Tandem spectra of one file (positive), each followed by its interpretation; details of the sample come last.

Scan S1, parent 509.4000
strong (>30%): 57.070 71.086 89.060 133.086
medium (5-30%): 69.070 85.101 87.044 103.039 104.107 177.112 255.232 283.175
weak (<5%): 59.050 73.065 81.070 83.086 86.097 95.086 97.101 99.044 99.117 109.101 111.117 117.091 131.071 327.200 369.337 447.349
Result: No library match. Formula: undetermined. Small ions: 104.107 C5H14NO+, 103.039 C4H7O3+, 89.060 C4H9O2+, 87.044 C4H7O2+, 85.101 C6H13+, 71.086 C5H11+, 69.070 C5H9+, 57.070 C4H9+. Possible markers: 104.107 (choline), 89.060 (polyethylene glycol unit). RT 4.9 min.

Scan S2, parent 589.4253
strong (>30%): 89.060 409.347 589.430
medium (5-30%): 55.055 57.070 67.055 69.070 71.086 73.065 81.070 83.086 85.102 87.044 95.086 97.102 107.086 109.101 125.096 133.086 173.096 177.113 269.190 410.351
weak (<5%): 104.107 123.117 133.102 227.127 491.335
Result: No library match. Formula: undetermined. Small ions: 133.102 C10H13+, 123.117 C9H15+, 109.101 C8H13+, 107.086 C8H11+, 104.107 C5H14NO+, 97.102 C7H13+, 95.086 C7H11+, 89.060 C4H9O2+, 87.044 C4H7O2+, 85.102 C6H13+, 83.086 C6H11+, 81.070 C6H9+, 71.086 C5H11+, 69.070 C5H9+, 67.055 C5H7+, 57.070 C4H9+, 55.055 C4H7+. Possible markers: 89.060 (polyethylene glycol unit). RT 4.9 min.

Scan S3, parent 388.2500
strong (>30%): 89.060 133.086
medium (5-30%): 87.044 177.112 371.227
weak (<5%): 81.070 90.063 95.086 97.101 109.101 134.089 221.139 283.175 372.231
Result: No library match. Tentative formulas, best first: C20H38NO4S+, score 0.44. Small ions: 89.060 C4H9O2+, 87.044 C4H7O2+. Possible markers: 89.060 (polyethylene glycol unit). RT 4.9 min.

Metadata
Organism or sample type: Homo sapiens
Mass spectrometer: Q Exactive
Sample metadata: material: feces; method: C18 reverse phase, positive ESI, Q Exactive; extract: ethanol-water (9:1); time: day 6
